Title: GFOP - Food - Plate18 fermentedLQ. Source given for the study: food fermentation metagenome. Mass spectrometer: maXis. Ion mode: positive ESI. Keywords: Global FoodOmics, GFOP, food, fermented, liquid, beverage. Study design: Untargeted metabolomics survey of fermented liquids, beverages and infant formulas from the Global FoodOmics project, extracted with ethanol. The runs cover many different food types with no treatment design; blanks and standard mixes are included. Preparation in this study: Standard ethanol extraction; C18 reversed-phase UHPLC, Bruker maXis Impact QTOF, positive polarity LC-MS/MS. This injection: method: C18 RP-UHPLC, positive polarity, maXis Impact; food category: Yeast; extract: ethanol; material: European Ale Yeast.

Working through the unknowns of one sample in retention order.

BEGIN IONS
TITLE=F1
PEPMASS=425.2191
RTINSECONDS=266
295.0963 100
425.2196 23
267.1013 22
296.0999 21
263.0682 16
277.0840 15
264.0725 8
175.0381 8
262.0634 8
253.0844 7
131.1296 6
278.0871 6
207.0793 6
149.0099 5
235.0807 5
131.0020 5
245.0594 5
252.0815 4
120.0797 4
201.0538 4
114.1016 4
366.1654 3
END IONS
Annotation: Likely formula C23H28N4O4 ([M+H]+, ion C23H29N4O4+).
Assigned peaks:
  m/z 131.1296 C5H15N4+
  m/z 263.0682 C15H9N3O2+•
  m/z 267.1013 C17H15O3+
  m/z 277.0840 C16H11N3O2+•
  m/z 295.0963 C18H15O4+
  m/z 425.2196 precursor

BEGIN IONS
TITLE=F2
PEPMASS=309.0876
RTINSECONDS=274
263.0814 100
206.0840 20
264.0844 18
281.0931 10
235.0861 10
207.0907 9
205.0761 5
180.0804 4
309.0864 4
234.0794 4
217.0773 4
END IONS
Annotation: Likely Flazin, O=C(O)c1cc2c([nH]c3ccccc32)c(-c2ccc(CO)o2)n1 (C17H12N2O4, [M+H]+).
Assigned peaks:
  m/z 180.0804 C13H10N+
  m/z 205.0761 C14H9N2+
  m/z 206.0840 C14H10N2+•
  m/z 235.0861 C15H11N2O+ (loss of C2H2O3)
  m/z 263.0814 C16H11N2O2+ (loss of CH2O2)
  m/z 281.0931 C16H13N2O3+ (loss of CO)
  m/z 309.0864 precursor
Possible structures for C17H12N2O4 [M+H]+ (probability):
  Flazin, O=C(O)c1cc2c([nH]c3ccccc32)c(-c2ccc(CO)o2)n1, p=81%
  something else, p=19%

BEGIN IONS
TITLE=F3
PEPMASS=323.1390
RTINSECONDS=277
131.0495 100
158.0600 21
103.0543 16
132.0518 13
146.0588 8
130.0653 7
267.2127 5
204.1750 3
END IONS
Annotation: Tentatively O=C(C=Cc1ccccc1)NCCC1(O)C(=O)Nc2ccccc21 (C19H18N2O3, [M+H]+).
Assigned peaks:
  m/z 103.0543 C8H7+
  m/z 130.0653 C9H8N+
  m/z 131.0495 C9H7O+
  m/z 158.0600 C10H8NO+
Possible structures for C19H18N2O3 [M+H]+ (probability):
  O=C(C=Cc1ccccc1)NCCC1(O)C(=O)Nc2ccccc21, p=68%
  something else, p=32%

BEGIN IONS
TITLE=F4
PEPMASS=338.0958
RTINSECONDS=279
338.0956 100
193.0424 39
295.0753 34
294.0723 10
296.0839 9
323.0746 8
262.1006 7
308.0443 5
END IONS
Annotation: Best ion formula, uncertain: C18H16N3O2S+.

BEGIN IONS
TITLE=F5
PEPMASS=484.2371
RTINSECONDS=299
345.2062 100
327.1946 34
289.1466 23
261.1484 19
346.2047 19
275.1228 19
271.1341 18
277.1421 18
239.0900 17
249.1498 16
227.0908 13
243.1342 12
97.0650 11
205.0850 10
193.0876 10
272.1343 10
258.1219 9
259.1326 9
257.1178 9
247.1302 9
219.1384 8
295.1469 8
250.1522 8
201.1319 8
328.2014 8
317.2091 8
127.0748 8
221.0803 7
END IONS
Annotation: Best ion formula, uncertain: C24H38NO7S+.
Assigned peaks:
  m/z 97.0650 C6H9O+
  m/z 127.0748 C7H11O2+
  m/z 201.1319 C11H21OS+
  m/z 219.1384 C14H19O2+
  m/z 221.0803 C12H13O4+
  m/z 227.0908 C11H15O5+
  m/z 239.0900 C16H15S+
  m/z 249.1498 C15H21O3+
  m/z 257.1178 C16H17O3+
  m/z 259.1326 C16H19O3+
  m/z 261.1484 C16H21O3+
  m/z 271.1341 C17H19O3+
  m/z 289.1466 C14H25O4S+
  m/z 327.1946 C21H27O3+
  m/z 345.2062 C21H29O4+
  m/z 346.2047 C17H32NO4S+

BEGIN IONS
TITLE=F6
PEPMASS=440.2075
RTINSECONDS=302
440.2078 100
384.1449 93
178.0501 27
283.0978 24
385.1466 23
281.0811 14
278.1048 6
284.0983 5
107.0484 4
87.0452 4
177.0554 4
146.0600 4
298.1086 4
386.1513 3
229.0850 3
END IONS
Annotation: Best ion formula, uncertain: C25H30NO6+.
Assigned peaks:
  m/z 87.0452 C4H7O2+
  m/z 107.0484 C7H7O+
  m/z 146.0600 C9H8NO+
  m/z 177.0554 C10H9O3+
  m/z 178.0501 C9H8NO3+
  m/z 281.0811 C17H13O4+
  m/z 283.0978 C17H15O4+
  m/z 384.1449 C21H22NO6+ (loss of C4H8)
  m/z 440.2078 precursor

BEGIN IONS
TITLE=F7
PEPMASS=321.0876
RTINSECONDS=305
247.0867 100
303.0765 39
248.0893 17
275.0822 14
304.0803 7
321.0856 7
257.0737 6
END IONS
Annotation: Likely formula C18H12N2O4 ([M+H]+, ion C18H13N2O4+).
Assigned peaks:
  m/z 247.0867 C16H11N2O+ (loss of C2H2O3)
  m/z 275.0822 C17H11N2O2+ (loss of CH2O2)
  m/z 303.0765 C18H11N2O3+ (loss of H2O)
  m/z 321.0856 precursor

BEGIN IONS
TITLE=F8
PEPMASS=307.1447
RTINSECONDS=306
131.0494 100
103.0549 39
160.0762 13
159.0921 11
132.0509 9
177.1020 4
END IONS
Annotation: Tentatively N-[2-(5-hydroxy-1H-indol-3-yl)ethyl]-3-phenylprop-2-enamide, O=C(C=Cc1ccccc1)NCCc1c[nH]c2ccc(O)cc12 (C19H18N2O2, [M+H]+).
Assigned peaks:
  m/z 103.0549 C8H7+
  m/z 131.0494 C9H7O+
  m/z 159.0921 C10H11N2+
  m/z 160.0762 C10H10NO+
Possible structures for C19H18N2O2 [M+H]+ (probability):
  N-[2-(5-hydroxy-1H-indol-3-yl)ethyl]-3-phenylprop-2-enamide, O=C(C=Cc1ccccc1)NCCc1c[nH]c2ccc(O)cc12, p=61%
  something else, p=39%

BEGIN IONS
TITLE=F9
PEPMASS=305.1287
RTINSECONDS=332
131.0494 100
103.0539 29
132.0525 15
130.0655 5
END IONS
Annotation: Likely formula C19H16N2O2 ([M+H]+, ion C19H17N2O2+).
Assigned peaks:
  m/z 103.0539 C8H7+
  m/z 130.0655 C9H8N+
  m/z 131.0494 C9H7O+

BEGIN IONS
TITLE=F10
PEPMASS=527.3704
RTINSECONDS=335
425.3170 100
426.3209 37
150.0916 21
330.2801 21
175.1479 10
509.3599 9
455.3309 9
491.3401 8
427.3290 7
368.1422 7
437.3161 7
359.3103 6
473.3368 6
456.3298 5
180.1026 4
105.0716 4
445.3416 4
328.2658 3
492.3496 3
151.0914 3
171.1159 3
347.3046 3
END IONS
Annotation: Likely formula C28H50N2O7 ([M+H]+, ion C28H51N2O7+).
Assigned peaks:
  m/z 150.0916 C9H12NO+
  m/z 175.1479 C13H19+
  m/z 330.2801 C22H36NO+
  m/z 425.3170 C27H41N2O2+
  m/z 437.3161 C28H41N2O2+ (loss of H10O5)
  m/z 473.3368 C28H45N2O4+ (loss of 3 H2O)
  m/z 509.3599 C28H49N2O6+ (loss of H2O)

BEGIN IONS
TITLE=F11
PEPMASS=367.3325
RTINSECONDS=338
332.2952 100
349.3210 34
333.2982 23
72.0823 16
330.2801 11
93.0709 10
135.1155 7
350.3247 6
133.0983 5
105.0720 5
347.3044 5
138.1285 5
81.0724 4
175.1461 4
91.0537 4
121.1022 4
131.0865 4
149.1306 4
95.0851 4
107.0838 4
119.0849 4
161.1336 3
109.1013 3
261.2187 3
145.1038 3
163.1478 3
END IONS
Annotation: Likely formula C22H42N2O2 ([M+H]+, ion C22H43N2O2+).
Assigned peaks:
  m/z 91.0537 C7H7+
  m/z 93.0709 C7H9+
  m/z 121.1022 C9H13+
  m/z 131.0865 C10H11+
  m/z 133.0983 C5H13N2O2+
  m/z 138.1285 C9H16N+
  m/z 332.2952 C22H38NO+ (loss of H2O + NH3)
  m/z 349.3210 C22H41N2O+ (loss of H2O)

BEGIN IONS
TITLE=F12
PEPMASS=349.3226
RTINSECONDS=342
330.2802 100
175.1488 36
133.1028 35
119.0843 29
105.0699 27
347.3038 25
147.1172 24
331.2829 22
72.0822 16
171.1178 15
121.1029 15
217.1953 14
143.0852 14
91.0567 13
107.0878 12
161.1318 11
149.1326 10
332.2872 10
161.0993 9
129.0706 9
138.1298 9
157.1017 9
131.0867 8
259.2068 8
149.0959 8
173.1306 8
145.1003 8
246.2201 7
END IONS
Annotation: Best ion formula, uncertain: C22H41N2O+. Another ion of the same compound would help confirm this.

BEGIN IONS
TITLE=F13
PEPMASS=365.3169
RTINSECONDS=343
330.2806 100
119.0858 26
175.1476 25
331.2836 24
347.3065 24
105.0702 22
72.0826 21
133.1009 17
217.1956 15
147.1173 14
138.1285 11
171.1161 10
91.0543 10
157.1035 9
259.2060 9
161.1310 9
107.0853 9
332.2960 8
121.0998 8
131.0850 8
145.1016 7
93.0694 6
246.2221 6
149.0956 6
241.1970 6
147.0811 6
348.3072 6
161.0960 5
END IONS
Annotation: Tentatively the lipid FA 18:3;O amide of putrescine (C22H40N2O2, [M+H]+).
Assigned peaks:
  m/z 91.0543 C7H7+
  m/z 93.0694 C7H9+
  m/z 105.0702 C8H9+
  m/z 107.0853 C8H11+
  m/z 119.0858 C9H11+
  m/z 131.0850 C10H11+
  m/z 133.1009 C10H13+
  m/z 138.1285 C9H16N+
  m/z 145.1016 C11H13+
  m/z 147.0811 C10H11O+
  m/z 147.1173 C11H15+
  m/z 149.0956 C10H13O+
  m/z 161.0960 C11H13O+
  m/z 175.1476 C13H19+
  m/z 217.1956 C16H25+
  m/z 246.2221 C17H28N+
  m/z 330.2806 C22H36NO+ (loss of H2O + NH3)
  m/z 347.3065 C22H39N2O+ (loss of H2O)

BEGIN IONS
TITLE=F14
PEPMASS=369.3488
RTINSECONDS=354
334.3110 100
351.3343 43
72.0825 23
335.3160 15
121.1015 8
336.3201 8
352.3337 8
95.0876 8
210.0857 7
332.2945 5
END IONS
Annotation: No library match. No formula scored well. Mass differences fit H2O + NH3 to 334.3110. Low-mass fragments fit 121.1015 C9H13+.

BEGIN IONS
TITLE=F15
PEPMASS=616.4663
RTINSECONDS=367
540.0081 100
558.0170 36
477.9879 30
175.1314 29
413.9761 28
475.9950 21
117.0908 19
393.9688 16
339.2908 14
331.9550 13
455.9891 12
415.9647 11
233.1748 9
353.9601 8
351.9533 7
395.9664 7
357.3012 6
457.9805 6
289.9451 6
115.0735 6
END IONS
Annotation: Ion formula C30H66NO11+; adduct and structure open. This scan alone may not settle the call. Some main peaks are unassigned, so the spectrum may be mixed.

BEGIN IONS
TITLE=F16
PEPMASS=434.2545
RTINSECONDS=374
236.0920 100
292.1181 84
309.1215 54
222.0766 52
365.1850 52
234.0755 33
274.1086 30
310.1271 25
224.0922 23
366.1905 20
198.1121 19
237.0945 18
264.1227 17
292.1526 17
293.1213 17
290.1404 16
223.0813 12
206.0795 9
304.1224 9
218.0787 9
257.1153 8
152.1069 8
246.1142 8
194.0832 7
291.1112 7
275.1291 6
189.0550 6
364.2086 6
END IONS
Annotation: Best ion formula, uncertain: C24H36NO6+.
Assigned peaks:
  m/z 152.1069 C9H14NO+
  m/z 189.0550 C11H9O3+
  m/z 198.1121 C10H16NO3+
  m/z 222.0766 C11H12NO4+
  m/z 224.0922 C11H14NO4+
  m/z 234.0755 C12H12NO4+
  m/z 236.0920 C12H14NO4+
  m/z 246.1142 C14H16NO3+
  m/z 264.1227 C14H18NO4+
  m/z 274.1086 C15H16NO4+
  m/z 275.1291 C16H19O4+
  m/z 290.1404 C16H20NO4+
  m/z 292.1181 C15H18NO5+
  m/z 309.1215 C15H19NO6+•
  m/z 365.1850 C19H27NO6+•
Possible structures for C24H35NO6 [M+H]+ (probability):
  COc1ccnc(C(=O)CC(C)C(=O)OC(C)C(C)C2CCCC2)c1OC(=O)C(C)C, p=15%
  COc1ccnc(C(=O)CC(C)C(=O)OC(C)C(OCC2CC2)C2CCCCC2)c1O, p=4%
  something else, p=81%

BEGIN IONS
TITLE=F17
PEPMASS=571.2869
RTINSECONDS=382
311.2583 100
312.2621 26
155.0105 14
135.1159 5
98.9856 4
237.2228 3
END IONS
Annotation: Tentatively the lipid LPI 16:1 (C25H47O12P, [M+H]+).
Assigned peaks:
  m/z 155.0105 C3H8O5P+
  m/z 311.2583 C19H35O3+

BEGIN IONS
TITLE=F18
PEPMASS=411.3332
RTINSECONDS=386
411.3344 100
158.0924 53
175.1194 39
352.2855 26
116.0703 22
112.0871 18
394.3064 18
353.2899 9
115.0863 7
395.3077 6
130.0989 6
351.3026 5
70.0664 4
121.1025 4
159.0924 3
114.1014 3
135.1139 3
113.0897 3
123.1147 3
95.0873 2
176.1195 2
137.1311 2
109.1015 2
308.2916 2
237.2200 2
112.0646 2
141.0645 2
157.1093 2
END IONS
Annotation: Tentatively the lipid FA 16:1 amide of arginine (C22H42N4O3, [M+H]+).
Assigned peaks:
  m/z 112.0871 C5H10N3+
  m/z 115.0863 C5H11N2O+
  m/z 116.0703 C5H10NO2+
  m/z 135.1139 C5H15N2O2+
  m/z 158.0924 C6H12N3O2+
  m/z 159.0924 C10H11N2+
  m/z 175.1194 C6H15N4O2+
  m/z 351.3026 C21H39N2O2+ (loss of CH4N2O)
  m/z 352.2855 C21H38NO3+ (loss of CH5N3)
  m/z 394.3064 C22H40N3O3+ (loss of NH3)
  m/z 411.3344 precursor

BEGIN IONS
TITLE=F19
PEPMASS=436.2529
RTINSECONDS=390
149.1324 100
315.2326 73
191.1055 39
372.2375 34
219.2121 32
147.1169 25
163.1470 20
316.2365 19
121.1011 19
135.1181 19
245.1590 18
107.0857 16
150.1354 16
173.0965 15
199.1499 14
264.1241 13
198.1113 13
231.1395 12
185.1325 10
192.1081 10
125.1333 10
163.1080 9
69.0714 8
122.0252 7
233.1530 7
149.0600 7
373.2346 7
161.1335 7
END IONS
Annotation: Best ion formula, uncertain: C24H38NO4S+.
Assigned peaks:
  m/z 107.0857 C8H11+
  m/z 121.1011 C9H13+
  m/z 125.1333 C9H17+
  m/z 147.1169 C11H15+
  m/z 149.0600 C9H9O2+
  m/z 149.1324 C11H17+
  m/z 161.1335 C12H17+
  m/z 173.0965 C12H13O+
  m/z 185.1325 C14H17+
  m/z 219.2121 C16H27+
  m/z 231.1395 C15H19O2+
  m/z 233.1530 C15H21O2+
  m/z 264.1241 C14H18NO4+
  m/z 315.2326 C21H31O2+
  m/z 372.2375 C23H34NOS+ (loss of CH2O2 + H2O)
